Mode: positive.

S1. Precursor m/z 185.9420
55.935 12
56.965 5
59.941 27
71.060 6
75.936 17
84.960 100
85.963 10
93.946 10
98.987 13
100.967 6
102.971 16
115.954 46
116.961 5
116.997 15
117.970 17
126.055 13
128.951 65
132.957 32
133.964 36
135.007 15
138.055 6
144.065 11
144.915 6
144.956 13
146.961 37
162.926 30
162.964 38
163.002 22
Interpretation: Likely inorganic or metal-containing ion. Estimated probability 0.80. Eluted at 0.3 min.

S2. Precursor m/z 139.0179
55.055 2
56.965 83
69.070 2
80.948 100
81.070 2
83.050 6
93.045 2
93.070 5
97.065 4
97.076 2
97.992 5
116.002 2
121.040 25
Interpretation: Likely calcium adduct ion: CaC4H7N2O+. This scan alone may not settle the call. Estimated probability 0.90. Eluted at 0.3 min.

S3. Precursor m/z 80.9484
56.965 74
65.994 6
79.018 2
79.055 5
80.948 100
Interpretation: Likely inorganic or metal-containing ion. Estimated probability 0.80. Eluted at 0.3 min.

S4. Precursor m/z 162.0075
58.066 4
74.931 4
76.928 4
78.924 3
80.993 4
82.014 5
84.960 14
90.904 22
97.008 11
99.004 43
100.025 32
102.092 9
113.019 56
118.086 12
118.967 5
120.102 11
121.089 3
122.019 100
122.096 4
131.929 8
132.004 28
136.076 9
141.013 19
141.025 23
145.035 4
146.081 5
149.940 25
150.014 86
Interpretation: Likely inorganic or metal-containing ion. This scan alone may not settle the call. Estimated probability 0.78. Eluted at 0.3 min.

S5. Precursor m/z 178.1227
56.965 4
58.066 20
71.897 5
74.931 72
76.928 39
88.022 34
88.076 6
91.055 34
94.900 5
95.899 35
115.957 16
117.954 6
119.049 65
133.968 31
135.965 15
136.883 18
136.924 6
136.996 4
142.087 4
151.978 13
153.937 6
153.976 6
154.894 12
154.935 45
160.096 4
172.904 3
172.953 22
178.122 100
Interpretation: Ion formula probably C11H16NO+. Much of the strong signal is not assigned to this ion. Eluted at 0.3 min.

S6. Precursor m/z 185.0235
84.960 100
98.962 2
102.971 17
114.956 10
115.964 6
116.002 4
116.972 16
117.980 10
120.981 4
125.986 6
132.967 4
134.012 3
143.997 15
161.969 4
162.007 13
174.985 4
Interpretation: Likely calcium adduct ion: CaC5H9N2O3+. Estimated probability 0.93. Eluted at 0.3 min.

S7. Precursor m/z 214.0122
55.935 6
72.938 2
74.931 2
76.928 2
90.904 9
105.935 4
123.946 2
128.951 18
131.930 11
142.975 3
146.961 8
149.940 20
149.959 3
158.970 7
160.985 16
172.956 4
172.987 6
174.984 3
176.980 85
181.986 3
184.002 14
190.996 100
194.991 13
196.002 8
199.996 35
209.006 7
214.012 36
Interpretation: Likely inorganic or metal-containing ion. Estimated probability 0.80. Eluted at 0.3 min.

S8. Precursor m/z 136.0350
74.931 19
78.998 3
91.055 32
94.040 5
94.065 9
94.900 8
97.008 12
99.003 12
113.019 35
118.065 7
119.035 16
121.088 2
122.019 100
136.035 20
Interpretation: Small ions: 91.055 C7H7+. No confident formula. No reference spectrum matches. Eluted at 0.3 min.

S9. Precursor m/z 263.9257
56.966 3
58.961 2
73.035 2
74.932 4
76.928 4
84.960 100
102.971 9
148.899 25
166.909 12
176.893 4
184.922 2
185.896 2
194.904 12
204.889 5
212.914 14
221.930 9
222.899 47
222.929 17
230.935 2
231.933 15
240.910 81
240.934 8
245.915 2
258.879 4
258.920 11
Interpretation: Likely inorganic or metal-containing ion. Estimated probability 0.80. Eluted at 0.3 min.

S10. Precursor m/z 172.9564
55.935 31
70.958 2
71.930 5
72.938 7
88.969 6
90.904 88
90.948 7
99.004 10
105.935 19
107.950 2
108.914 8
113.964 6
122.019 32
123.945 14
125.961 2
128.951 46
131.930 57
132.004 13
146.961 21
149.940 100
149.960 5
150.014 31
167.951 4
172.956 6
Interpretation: Likely inorganic or metal-containing ion. Estimated probability 0.80. Eluted at 0.3 min.

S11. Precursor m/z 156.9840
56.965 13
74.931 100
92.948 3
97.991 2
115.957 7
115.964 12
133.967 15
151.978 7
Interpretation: Likely inorganic or metal-containing ion. Estimated probability 0.80. Eluted at 0.3 min.

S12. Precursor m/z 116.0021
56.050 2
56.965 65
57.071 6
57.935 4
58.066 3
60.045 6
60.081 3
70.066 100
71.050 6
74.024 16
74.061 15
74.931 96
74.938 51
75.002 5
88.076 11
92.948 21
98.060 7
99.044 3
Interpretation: No confident formula. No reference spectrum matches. Eluted at 0.3 min.

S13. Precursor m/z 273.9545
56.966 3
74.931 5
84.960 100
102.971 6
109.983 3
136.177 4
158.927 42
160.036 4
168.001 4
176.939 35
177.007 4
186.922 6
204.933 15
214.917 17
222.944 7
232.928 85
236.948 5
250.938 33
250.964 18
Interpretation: Likely inorganic or metal-containing ion. Estimated probability 0.80. Eluted at 0.3 min.

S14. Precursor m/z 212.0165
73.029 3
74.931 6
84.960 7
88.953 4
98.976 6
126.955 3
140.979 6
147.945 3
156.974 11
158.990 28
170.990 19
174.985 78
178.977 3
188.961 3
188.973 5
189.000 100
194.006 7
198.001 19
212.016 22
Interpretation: Likely calcium adduct ion: CaC6H10N3OS+. Estimated probability 0.66. Eluted at 0.3 min.

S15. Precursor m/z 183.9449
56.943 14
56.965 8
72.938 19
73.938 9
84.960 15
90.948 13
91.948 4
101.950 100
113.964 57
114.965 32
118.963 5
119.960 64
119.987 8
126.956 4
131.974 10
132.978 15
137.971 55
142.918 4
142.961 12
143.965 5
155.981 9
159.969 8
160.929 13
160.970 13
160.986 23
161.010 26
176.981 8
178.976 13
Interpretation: Likely inorganic or metal-containing ion. Estimated probability 0.80. Eluted at 0.3 min.

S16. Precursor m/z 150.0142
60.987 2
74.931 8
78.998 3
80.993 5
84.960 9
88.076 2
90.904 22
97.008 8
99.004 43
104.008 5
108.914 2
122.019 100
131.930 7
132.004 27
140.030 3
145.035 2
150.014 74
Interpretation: Losses from the precursor: H2O to 132.004, CO to 122.019. No confident formula. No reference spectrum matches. Eluted at 0.4 min.

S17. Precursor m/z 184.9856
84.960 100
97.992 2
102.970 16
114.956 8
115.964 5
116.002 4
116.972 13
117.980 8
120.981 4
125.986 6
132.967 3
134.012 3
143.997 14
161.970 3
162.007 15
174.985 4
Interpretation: Likely inorganic or metal-containing ion. Estimated probability 0.80. Eluted at 0.4 min.

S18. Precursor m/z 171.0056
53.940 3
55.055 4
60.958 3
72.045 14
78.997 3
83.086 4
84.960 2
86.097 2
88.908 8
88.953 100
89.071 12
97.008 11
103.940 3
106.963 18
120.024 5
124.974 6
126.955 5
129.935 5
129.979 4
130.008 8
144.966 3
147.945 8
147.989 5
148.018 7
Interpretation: No confident formula. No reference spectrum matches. Eluted at 0.4 min.

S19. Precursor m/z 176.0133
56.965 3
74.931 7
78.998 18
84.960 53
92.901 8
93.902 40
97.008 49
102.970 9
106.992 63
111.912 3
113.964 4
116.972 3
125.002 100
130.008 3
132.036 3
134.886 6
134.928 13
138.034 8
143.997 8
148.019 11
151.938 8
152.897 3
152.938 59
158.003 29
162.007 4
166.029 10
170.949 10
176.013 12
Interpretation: Likely calcium adduct ion: CaC6H6N3O+. Estimated probability 0.90. Eluted at 0.4 min.

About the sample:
Mass spectrometer: Q Exactive Plus
Study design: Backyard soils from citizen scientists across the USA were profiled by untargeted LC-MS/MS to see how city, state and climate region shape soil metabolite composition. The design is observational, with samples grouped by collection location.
Material: backyard soil
Extract: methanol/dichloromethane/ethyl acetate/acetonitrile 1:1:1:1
Setting: city: Ladera Ranch
State: CA
Method: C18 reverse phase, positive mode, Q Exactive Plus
Title: Universtiy of Oklahoma USA soils 2019
Keywords: soil, citizen science
